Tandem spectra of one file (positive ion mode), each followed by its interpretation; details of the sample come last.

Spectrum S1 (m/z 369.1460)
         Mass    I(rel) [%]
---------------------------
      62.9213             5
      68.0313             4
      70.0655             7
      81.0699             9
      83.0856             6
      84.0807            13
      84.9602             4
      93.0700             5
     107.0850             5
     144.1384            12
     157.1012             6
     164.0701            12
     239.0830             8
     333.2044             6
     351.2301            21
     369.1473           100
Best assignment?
Small ions: 157.1012 C12H13+, 144.1384 C8H18NO+, 107.0850 C8H11+, 93.0700 C7H9+, 84.0807 C5H10N+, 83.0856 C6H11+, 81.0699 C6H9+, 70.0655 C4H8N+. Commonly read as 84.0807 (lysine or pipecolate immonium), 70.0655 (proline immonium), though other structures fit. Retention time: 194 s.

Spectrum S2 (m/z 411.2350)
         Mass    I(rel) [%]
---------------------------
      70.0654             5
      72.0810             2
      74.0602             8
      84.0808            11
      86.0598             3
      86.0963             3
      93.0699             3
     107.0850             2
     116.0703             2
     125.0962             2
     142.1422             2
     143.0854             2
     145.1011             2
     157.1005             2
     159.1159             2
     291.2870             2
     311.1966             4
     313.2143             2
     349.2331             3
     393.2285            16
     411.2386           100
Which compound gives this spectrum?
Small ions: 157.1005 C12H13+, 145.1011 C11H13+, 143.0854 C11H11+, 125.0962 C8H13O+, 116.0703 C5H10NO2+, 107.0850 C8H11+, 93.0699 C7H9+, 86.0963 C5H12N+, 86.0598 C4H8NO+, 84.0808 C5H10N+, 74.0602 C3H8NO+, 72.0810 C4H10N+, 70.0654 C4H8N+. Commonly read as 86.0963 (leucine or isoleucine immonium), 84.0808 (lysine or pipecolate immonium), 70.0654 (proline immonium), though other structures fit. Retention time: 195 s.

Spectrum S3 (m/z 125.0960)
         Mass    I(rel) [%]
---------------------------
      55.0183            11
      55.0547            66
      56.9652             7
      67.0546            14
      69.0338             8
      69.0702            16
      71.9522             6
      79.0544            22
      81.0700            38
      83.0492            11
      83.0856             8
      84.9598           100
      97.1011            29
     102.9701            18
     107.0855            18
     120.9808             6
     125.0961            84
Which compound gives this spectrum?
C8H13O+; most likely C8H12O as [M+H]+. No structure assigned. Retention time: 196 s.
Peak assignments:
  m/z 55.0183 C3H3O+
  m/z 55.0547 C4H7+
  m/z 67.0546 C5H7+
  m/z 69.0338 C4H5O+
  m/z 69.0702 C5H9+
  m/z 79.0544 C6H7+
  m/z 81.0700 C6H9+
  m/z 83.0492 C5H7O+
  m/z 83.0856 C6H11+
  m/z 97.1011 C7H13+
  m/z 107.0855 C8H11+
  m/z 125.0961 precursor

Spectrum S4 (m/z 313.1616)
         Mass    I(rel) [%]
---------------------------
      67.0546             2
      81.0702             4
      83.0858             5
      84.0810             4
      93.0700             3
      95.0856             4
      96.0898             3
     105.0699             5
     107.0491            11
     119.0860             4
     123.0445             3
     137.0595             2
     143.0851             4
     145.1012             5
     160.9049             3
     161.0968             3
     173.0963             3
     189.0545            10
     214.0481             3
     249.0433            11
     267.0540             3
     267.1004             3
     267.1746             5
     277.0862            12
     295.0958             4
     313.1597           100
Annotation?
Small ions: 145.1012 C11H13+, 143.0851 C11H11+, 119.0860 C9H11+, 107.0491 C7H7O+, 105.0699 C8H9+, 95.0856 C7H11+, 93.0700 C7H9+, 84.0810 C5H10N+, 83.0858 C6H11+, 81.0702 C6H9+, 67.0546 C5H7+. Commonly read as 84.0810 (lysine or pipecolate immonium), though other structures fit. Retention time: 197 s.

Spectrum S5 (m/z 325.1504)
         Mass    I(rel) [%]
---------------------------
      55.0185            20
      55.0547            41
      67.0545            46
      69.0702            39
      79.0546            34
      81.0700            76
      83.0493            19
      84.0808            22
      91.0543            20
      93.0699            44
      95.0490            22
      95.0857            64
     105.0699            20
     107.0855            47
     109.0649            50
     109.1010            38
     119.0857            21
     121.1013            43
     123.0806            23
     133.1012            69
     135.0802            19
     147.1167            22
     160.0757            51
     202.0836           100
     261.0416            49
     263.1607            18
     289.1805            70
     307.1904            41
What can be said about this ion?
Small ions: 147.1167 C11H15+, 135.0802 C9H11O+, 133.1012 C10H13+, 123.0806 C8H11O+, 121.1013 C9H13+, 119.0857 C9H11+, 109.1010 C8H13+, 109.0649 C7H9O+, 107.0855 C8H11+, 105.0699 C8H9+, 95.0857 C7H11+, 95.0490 C6H7O+, 93.0699 C7H9+, 91.0543 C7H7+, 84.0808 C5H10N+, 83.0493 C5H7O+, 81.0700 C6H9+, 79.0546 C6H7+, 69.0702 C5H9+, 67.0545 C5H7+, 55.0547 C4H7+. Commonly read as 91.0543 (benzyl or tropylium), 84.0808 (lysine or pipecolate immonium), though other structures fit. Retention time: 197 s.

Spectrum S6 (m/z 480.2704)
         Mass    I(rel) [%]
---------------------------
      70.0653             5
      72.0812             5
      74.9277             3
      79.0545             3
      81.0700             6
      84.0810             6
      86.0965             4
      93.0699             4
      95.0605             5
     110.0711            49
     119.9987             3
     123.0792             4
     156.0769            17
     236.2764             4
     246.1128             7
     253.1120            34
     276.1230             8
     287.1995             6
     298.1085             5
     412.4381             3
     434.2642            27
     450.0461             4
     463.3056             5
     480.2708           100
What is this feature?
Precursor loses CH2O2 to 434.2642. Small ions: 156.0769 C6H10N3O2+, 110.0711 C5H8N3+, 95.0605 C5H7N2+, 93.0699 C7H9+, 86.0965 C5H12N+, 84.0810 C5H10N+, 81.0700 C6H9+, 79.0545 C6H7+, 72.0812 C4H10N+, 70.0653 C4H8N+. Commonly read as 110.0711 (histidine immonium), though other structures fit. Retention time: 198 s.

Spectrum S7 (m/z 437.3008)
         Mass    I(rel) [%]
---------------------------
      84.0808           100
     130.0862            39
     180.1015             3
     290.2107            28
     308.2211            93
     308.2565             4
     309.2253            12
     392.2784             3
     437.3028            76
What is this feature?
Formula candidates: C24H41N2O5+, score 0.84. Under C24H41N2O5+: fragments: 308.2211 C18H30NO3+, 290.2107 C18H28NO2+, 130.0862 C6H12NO2+, 84.0808 C5H10N+. Retention time: 198 s.

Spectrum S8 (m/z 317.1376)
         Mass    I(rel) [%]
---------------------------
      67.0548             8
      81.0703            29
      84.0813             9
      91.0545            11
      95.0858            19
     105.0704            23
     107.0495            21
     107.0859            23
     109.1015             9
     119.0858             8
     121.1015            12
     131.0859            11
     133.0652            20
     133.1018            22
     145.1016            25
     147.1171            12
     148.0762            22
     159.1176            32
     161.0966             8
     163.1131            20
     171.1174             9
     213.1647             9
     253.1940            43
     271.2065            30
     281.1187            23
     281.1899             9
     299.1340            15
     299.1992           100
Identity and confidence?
Composition C18H21O5+; not identified further. Another ion of the same compound would help confirm this. Retention time: 198 s.
Peak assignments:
  m/z 67.0548 C5H7+
  m/z 81.0703 C6H9+
  m/z 91.0545 C7H7+
  m/z 95.0858 C7H11+
  m/z 105.0704 C8H9+
  m/z 107.0495 C7H7O+
  m/z 107.0859 C8H11+
  m/z 109.1015 C8H13+
  m/z 119.0858 C9H11+
  m/z 121.1015 C9H13+
  m/z 131.0859 C10H11+
  m/z 133.0652 C9H9O+
  m/z 133.1018 C10H13+
  m/z 145.1016 C11H13+
  m/z 147.1171 C11H15+
  m/z 159.1176 C12H15+
  m/z 161.0966 C11H13O+
  m/z 171.1174 C13H15+

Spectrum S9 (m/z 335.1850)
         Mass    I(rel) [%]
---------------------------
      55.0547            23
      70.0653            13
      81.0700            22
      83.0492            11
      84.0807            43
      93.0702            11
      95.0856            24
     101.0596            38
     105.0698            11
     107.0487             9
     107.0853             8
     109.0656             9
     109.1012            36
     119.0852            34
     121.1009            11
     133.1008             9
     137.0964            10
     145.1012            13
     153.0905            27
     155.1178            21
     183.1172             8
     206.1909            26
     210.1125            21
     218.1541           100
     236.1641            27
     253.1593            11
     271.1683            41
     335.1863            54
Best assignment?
Precursor loses CH2O2 + H2O to 271.1683. Small ions: 155.1178 C8H15N2O+, 145.1012 C11H13+, 137.0964 C9H13O+, 133.1008 C10H13+, 121.1009 C9H13+, 119.0852 C9H11+, 109.1012 C8H13+, 107.0853 C8H11+, 105.0698 C8H9+, 101.0596 C5H9O2+, 95.0856 C7H11+, 93.0702 C7H9+, 84.0807 C5H10N+, 83.0492 C5H7O+, 81.0700 C6H9+, 70.0653 C4H8N+, 55.0547 C4H7+. Commonly read as 84.0807 (lysine or pipecolate immonium), though other structures fit. Retention time: 199 s.

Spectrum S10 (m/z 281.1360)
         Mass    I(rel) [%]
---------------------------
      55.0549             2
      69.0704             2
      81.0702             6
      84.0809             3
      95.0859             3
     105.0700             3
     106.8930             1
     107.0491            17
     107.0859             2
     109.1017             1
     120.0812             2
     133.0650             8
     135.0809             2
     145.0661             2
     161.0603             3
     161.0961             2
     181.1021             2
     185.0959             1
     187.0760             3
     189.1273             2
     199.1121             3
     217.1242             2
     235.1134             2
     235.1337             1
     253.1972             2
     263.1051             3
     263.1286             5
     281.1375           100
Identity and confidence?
Small ions: 120.0812 C8H10N+, 109.1017 C8H13+, 107.0859 C8H11+, 105.0700 C8H9+, 95.0859 C7H11+, 84.0809 C5H10N+, 81.0702 C6H9+, 69.0704 C5H9+, 55.0549 C4H7+. Commonly read as 84.0809 (lysine or pipecolate immonium), though other structures fit. Retention time: 200 s.

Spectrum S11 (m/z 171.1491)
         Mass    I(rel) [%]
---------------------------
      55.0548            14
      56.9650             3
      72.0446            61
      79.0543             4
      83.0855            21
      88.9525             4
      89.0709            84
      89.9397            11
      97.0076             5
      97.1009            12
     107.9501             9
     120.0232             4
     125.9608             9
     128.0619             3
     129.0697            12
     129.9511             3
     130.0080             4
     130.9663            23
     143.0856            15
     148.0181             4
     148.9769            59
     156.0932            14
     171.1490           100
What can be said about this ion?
[M+H]+ of C9H18N2O; best candidate, uncertain: 3-Cyclohexyl-1,1-dimethylurea, CN(C)C(=O)NC1CCCCC1. Retention time: 201 s.
Peak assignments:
  m/z 55.0548 C4H7+
  m/z 72.0446 C3H6NO+
  m/z 79.0543 C6H7+
  m/z 83.0855 C6H11+
  m/z 89.0709 C3H9N2O+
  m/z 97.1009 C7H13+
  m/z 171.1490 precursor
Possible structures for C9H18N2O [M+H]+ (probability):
  3-Cyclohexyl-1,1-dimethylurea, CN(C)C(=O)NC1CCCCC1 0.58
  something else 0.42

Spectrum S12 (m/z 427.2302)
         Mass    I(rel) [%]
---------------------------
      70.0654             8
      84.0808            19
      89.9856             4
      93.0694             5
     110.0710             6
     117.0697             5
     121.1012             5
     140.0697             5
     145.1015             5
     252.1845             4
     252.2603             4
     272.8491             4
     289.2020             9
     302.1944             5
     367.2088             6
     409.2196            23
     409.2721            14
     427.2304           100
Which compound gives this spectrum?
Precursor loses H2O to 409.2196, C2H4O2 to 367.2088. Small ions: 145.1015 C11H13+, 121.1012 C9H13+, 117.0697 C9H9+, 110.0710 C5H8N3+, 93.0694 C7H9+, 84.0808 C5H10N+, 70.0654 C4H8N+. Commonly read as 110.0710 (histidine immonium), 84.0808 (lysine or pipecolate immonium), 70.0654 (proline immonium), though other structures fit. Retention time: 201 s.

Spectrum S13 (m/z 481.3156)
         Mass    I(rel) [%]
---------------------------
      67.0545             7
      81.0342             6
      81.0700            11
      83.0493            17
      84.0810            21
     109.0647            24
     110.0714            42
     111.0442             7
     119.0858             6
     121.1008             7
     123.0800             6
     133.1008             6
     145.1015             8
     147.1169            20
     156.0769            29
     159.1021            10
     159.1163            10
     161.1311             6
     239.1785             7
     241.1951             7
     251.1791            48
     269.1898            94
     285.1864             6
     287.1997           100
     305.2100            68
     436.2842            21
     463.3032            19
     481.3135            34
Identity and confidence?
Small ions: 159.1163 C12H15+, 159.1021 C8H15O3+, 156.0769 C6H10N3O2+, 147.1169 C11H15+, 145.1015 C11H13+, 133.1008 C10H13+, 123.0800 C8H11O+, 121.1008 C9H13+, 119.0858 C9H11+, 111.0442 C6H7O2+, 110.0714 C5H8N3+, 109.0647 C7H9O+, 84.0810 C5H10N+, 83.0493 C5H7O+, 81.0700 C6H9+, 67.0545 C5H7+. Commonly read as 110.0714 (histidine immonium), 84.0810 (lysine or pipecolate immonium), though other structures fit. Formula candidates: C28H41N4O3+, score 0.11. Retention time: 203 s.

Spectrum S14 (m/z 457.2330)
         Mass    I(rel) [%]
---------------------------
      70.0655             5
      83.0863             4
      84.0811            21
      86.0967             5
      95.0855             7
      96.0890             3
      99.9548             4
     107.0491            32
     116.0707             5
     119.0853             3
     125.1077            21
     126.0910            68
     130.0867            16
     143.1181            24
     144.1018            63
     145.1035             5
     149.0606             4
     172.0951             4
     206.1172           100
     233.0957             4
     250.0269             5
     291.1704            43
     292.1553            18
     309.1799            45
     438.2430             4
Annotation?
Formula candidates: C25H33N2O6+, score 0.65. Under C25H33N2O6+: fragment formulas: 309.1799 C16H25N2O4+, 292.1553 C16H22NO4+, 291.1704 C16H23N2O3+, 233.0957 C17H13O+, 206.1172 C12H16NO2+, 149.0606 C9H9O2+, 144.1018 C7H14NO2+, 143.1181 C7H15N2O+, 130.0867 C6H12NO2+, 126.0910 C7H12NO+, 125.1077 C7H13N2+, 116.0707 C5H10NO2+, 107.0491 C7H7O+, 95.0855 C7H11+, 86.0967 C5H12N+, 84.0811 C5H10N+, 70.0655 C4H8N+. Retention time: 203 s.

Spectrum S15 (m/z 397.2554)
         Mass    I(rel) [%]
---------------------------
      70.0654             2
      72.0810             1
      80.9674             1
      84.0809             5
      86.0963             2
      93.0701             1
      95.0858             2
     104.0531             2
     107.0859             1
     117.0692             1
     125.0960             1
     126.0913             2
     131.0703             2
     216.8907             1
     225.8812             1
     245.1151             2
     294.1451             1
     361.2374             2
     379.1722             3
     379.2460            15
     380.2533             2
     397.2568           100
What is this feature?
Precursor loses H2O to 379.2460. Small ions: 131.0703 C6H11O3+, 126.0913 C7H12NO+, 125.0960 C8H13O+, 117.0692 C9H9+, 107.0859 C8H11+, 95.0858 C7H11+, 93.0701 C7H9+, 86.0963 C5H12N+, 84.0809 C5H10N+, 72.0810 C4H10N+, 70.0654 C4H8N+. Commonly read as 84.0809 (lysine or pipecolate immonium), though other structures fit. Retention time: 203 s.

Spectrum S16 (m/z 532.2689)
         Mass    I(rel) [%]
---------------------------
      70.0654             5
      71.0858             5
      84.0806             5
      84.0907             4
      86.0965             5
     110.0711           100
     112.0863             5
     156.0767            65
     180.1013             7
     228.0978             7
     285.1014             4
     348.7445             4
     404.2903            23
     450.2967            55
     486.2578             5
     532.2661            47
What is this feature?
Small ions: 156.0767 C6H10N3O2+, 110.0711 C5H8N3+, 70.0654 C4H8N+. Commonly read as 110.0711 (histidine immonium), though other structures fit. Formula candidates: C24H42N3O8S+, score 0.13. Retention time: 204 s.

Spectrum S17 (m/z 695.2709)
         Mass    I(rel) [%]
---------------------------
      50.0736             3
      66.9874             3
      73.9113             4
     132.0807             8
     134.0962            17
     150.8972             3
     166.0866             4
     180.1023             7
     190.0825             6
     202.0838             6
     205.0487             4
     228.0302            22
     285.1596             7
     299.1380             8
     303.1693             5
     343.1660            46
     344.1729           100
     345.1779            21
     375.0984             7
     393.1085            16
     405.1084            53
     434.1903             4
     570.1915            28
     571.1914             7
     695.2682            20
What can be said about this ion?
Small ions: 134.0962 C9H12N+, 132.0807 C9H10N+. Retention time: 205 s.

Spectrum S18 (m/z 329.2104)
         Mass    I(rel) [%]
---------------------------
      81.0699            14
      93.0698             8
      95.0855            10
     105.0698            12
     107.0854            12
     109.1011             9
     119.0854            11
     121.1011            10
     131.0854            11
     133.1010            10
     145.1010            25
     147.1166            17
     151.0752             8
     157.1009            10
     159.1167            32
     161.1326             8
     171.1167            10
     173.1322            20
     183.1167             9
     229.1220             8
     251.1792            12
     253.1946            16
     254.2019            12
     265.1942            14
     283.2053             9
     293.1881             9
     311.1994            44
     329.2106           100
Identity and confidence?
Composition C21H29O3+; not identified further. This scan alone may not settle the call. Retention time: 206 s.
Peak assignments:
  m/z 81.0699 C6H9+
  m/z 93.0698 C7H9+
  m/z 95.0855 C7H11+
  m/z 105.0698 C8H9+
  m/z 107.0854 C8H11+
  m/z 109.1011 C8H13+
  m/z 119.0854 C9H11+
  m/z 121.1011 C9H13+
  m/z 131.0854 C10H11+
  m/z 133.1010 C10H13+
  m/z 145.1010 C11H13+
  m/z 147.1166 C11H15+
  m/z 151.0752 C9H11O2+
  m/z 157.1009 C12H13+
  m/z 159.1167 C12H15+
  m/z 161.1326 C12H17+
  m/z 171.1167 C13H15+
  m/z 173.1322 C13H17+
  m/z 183.1167 C14H15+
  m/z 229.1220 C15H17O2+
  m/z 251.1792 C19H23+
  m/z 253.1946 C19H25+
  m/z 254.2019 C19H26+•
  m/z 265.1942 C20H25+
  m/z 283.2053 C20H27O+
  m/z 311.1994 C21H27O2+
  m/z 329.2106 precursor

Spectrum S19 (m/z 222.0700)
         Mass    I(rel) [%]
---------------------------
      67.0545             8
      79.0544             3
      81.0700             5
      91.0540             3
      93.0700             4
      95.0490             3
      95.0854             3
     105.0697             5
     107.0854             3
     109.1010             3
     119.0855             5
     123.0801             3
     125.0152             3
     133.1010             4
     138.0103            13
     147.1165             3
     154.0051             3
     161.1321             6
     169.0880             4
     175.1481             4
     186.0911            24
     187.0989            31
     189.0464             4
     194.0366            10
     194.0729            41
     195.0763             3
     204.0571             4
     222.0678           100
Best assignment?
C12H13ClNO+; most likely C12H12ClNO as [M+H]+. No structure assigned. Retention time: 206 s.
Peak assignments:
  m/z 67.0545 C5H7+
  m/z 79.0544 C6H7+
  m/z 81.0700 C6H9+
  m/z 91.0540 C7H7+
  m/z 93.0700 C7H9+
  m/z 95.0490 C6H7O+
  m/z 95.0854 C7H11+
  m/z 105.0697 C8H9+
  m/z 107.0854 C8H11+
  m/z 119.0855 C9H11+
  m/z 123.0801 C8H11O+
  m/z 125.0152 C7H6Cl+
  m/z 133.1010 C10H13+
  m/z 138.0103 C7H5ClN+
  m/z 154.0051 C7H5ClNO+
  m/z 186.0911 C12H12NO+
  m/z 187.0989 C12H13NO+•
  m/z 194.0366 C10H9ClNO+
  m/z 194.0729 C11H13ClN+
  m/z 204.0571 C12H11ClN+
  m/z 222.0678 precursor

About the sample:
Sample origin: Mus musculus
Acquired on: Q Exactive
Study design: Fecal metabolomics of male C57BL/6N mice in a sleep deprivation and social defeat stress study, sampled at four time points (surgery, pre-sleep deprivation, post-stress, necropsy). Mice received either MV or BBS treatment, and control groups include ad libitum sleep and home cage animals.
Material: stool
Method: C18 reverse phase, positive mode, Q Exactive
Treatment: BBS (control)
Strain: C57BL/6N
Time: surgery
Latitude and longitude as deposited: 42.06 N, 87.67 W
Extract: methanol-water (1:1)
Sleep: ad libitum
Project: ONR Primary - Stool
